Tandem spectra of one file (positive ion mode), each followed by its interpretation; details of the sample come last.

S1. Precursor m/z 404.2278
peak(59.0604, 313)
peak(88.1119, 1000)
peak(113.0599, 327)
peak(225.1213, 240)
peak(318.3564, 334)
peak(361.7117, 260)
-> Low-mass fragments fit 113.0599 C6H9O2+, 88.1119 C5H14N+, 59.0604 C2H7N2+. No formula scored well. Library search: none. The spectrum may be mixed. tR 5.5 min. Collision energy 30.

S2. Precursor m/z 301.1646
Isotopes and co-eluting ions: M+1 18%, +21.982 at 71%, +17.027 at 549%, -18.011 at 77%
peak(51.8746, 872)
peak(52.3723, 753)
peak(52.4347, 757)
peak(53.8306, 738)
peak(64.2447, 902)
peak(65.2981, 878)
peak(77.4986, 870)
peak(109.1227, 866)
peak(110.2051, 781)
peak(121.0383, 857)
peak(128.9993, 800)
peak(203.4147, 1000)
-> Best ion formula, uncertain: C15H25O6+. This ion alone may not settle the call. Much of the strong signal is not assigned to this ion. tR 5.5 min. Collision energy 30.

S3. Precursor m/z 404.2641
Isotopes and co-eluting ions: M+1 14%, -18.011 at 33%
peak(59.0602, 281)
peak(71.0818, 199)
peak(88.1122, 1000) = C5H14N+
peak(194.1904, 216) = C13H24N+
peak(210.8141, 192)
peak(257.9716, 275)
-> Best ion formula, uncertain: C20H38NO7+. A better scan would help confirm this. Estimated probability 0.89. tR 5.5 min. Collision energy 30.

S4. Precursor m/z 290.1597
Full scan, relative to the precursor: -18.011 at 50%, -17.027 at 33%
peak(115.0353, 193)
peak(127.0753, 487) = C7H11O2+
peak(169.0857, 1000) = C9H13O3+
peak(185.1160, 234) = C10H17O3+
peak(227.1281, 264) = C12H19O4+
peak(273.1330, 203) = C13H21O6+
-> Ion C13H24NO6+, likely [M+NH4]+ of C13H20O6; structure open. Estimated probability 0.82. tR 5.5 min. Collision energy 30.

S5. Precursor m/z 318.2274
peak(97.0647, 1000) = C6H9O+
peak(99.0441, 809) = C5H7O2+
peak(101.0599, 610) = C5H9O2+
peak(113.0598, 601) = C6H9O2+
peak(146.8404, 344)
peak(157.0863, 415) = C8H13O3+
peak(174.9910, 339)
peak(215.1500, 377)
-> Best ion formula, uncertain: C16H32NO5+. Estimated probability 0.52. The spectrum may be mixed. tR 5.6 min. Collision energy 30.

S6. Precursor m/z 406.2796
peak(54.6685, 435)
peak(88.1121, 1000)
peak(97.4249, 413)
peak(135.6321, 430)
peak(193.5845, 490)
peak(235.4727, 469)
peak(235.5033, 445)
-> Best ion formula, uncertain: C20H40NO7+. This ion alone may not settle the call. Much of the strong signal is not assigned to this ion. The spectrum may be mixed. tR 5.6 min. Collision energy 30.

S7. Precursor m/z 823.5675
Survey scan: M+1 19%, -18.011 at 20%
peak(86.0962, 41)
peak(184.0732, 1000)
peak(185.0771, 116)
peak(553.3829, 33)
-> Probably PC 38:6;O, C46H80NO9P, as [M+H]+. The selected precursor is its M+1 isotope peak. Estimated probability 0.83. tR 5.6 min. Collision energy 30.

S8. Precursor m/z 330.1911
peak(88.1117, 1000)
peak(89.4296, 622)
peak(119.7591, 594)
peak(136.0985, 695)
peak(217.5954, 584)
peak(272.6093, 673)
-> Best ion formula, uncertain: C16H28NO6+. A better scan would help confirm this. Much of the strong signal is not assigned to this ion. The spectrum may be mixed. tR 5.6 min. Collision energy 30.

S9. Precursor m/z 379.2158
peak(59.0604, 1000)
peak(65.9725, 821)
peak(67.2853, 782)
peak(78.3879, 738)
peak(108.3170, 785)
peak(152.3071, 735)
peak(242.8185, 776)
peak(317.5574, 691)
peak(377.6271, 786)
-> Best ion formula, uncertain: C17H32NO8+. The selected precursor is its M+1 isotope peak. The spectrum may be mixed. tR 5.6 min. Collision energy 30.

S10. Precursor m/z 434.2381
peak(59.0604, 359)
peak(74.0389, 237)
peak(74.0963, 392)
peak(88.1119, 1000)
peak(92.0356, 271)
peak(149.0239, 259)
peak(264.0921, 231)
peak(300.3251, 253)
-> Low-mass fragments fit 88.1119 C5H14N+, 74.0963 C4H12N+, 59.0604 C2H7N2+. No formula scored well. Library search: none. The spectrum may be mixed. tR 5.6 min. Collision energy 30.

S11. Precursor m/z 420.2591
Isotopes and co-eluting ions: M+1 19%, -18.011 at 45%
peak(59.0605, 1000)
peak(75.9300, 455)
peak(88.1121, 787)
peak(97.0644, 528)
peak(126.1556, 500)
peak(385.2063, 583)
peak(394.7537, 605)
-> Composition C20H38NO8+; not identified further. A better scan would help confirm this. Much of the strong signal is not assigned to this ion. tR 5.6 min. Collision energy 30.

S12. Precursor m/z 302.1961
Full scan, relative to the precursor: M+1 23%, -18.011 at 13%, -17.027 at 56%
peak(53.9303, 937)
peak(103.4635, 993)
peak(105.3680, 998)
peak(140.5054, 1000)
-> Best ion formula, uncertain: C15H28NO5+. A better scan would help confirm this. Much of the strong signal is not assigned to this ion. tR 5.6 min. Collision energy 30.

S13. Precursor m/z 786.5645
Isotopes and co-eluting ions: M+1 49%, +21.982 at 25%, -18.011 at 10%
peak(119.0855, 34)
peak(184.0731, 1000) = C5H15NO4P+
peak(185.0768, 48)
-> Best ion formula, uncertain: C43H81NO9P+. tR 5.6 min. Collision energy 30.

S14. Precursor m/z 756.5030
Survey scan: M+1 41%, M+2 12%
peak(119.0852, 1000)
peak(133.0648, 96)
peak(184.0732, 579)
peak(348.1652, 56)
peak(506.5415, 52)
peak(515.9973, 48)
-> Low-mass fragments fit 119.0852 C9H11+. Candidate ion formulas, none certain: C37H75NO12P+, score 0.37. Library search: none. tR 5.6 min. Collision energy 30.

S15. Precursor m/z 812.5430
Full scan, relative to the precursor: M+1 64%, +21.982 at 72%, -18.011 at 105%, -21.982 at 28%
peak(86.0963, 40)
peak(93.5727, 34)
peak(166.3798, 34)
peak(175.5401, 30)
peak(183.2903, 44)
peak(184.0731, 1000) = C5H15NO4P+
peak(283.6234, 32)
peak(399.6186, 38)
peak(812.5309, 39)
-> Best ion formula, uncertain: C44H79NO10P+. Likely class: Glycerophospholipids. Estimated probability 0.82. tR 5.6 min. Collision energy 30.

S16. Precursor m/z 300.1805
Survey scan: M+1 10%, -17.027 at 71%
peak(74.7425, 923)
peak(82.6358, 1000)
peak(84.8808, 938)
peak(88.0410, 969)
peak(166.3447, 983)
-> Best ion formula, uncertain: C15H26NO5+. This ion alone may not settle the call. Much of the strong signal is not assigned to this ion. tR 5.6 min. Collision energy 30.

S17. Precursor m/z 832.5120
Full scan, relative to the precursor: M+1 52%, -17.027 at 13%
peak(91.0543, 146) = C7H7+
peak(93.0699, 131) = C7H9+
peak(95.0856, 85) = C7H11+
peak(105.0702, 58) = C8H9+
peak(107.0853, 88) = C8H11+
peak(117.0699, 103) = C9H9+
peak(119.0857, 111) = C9H11+
peak(121.1015, 94) = C9H13+
peak(124.1175, 81)
peak(131.0851, 149) = C10H11+
peak(145.1015, 129) = C11H13+
peak(159.1171, 117) = C12H15+
peak(184.0731, 1000) = C5H15NO4P+
peak(193.0480, 58)
peak(281.8216, 78)
peak(335.8639, 66)
peak(359.2574, 300) = C23H35O3+
peak(373.7211, 66)
peak(643.4733, 440)
peak(644.4802, 82) = C39H67NO4P+
peak(775.3259, 61)
-> Best ion formula, uncertain: C46H75NO10P+. Estimated probability 0.79. tR 5.6 min. Collision energy 30.

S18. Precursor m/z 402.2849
peak(88.1119, 1000) = C5H14N+
peak(102.1272, 414) = C6H16N+
peak(143.0411, 260)
peak(162.1261, 245)
peak(211.8433, 232)
peak(272.0790, 301)
peak(295.2034, 295)
-> Best ion formula, uncertain: C21H40NO6+. Estimated probability 0.66. The spectrum may be mixed. tR 5.6 min. Collision energy 30.

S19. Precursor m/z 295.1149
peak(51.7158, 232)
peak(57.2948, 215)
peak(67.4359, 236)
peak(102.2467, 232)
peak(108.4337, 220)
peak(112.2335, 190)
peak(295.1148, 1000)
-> Composition C13H20NaO6+; not identified further. This ion alone may not settle the call. The spectrum may be mixed. tR 5.6 min. Collision energy 30.

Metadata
Source: Caenorhabditis elegans
Acquired on: Thermo Orbitrap ID-X Tribrid
Run details: method: positive mode lipidomics, C18; time: day 1 adult; genotype: osm-8(dr170) mutant; medium: NGM plates with OP50, 51 mM NaCl; material: whole worms (day 1 adults); sample source: C.Elegans tissue
Project: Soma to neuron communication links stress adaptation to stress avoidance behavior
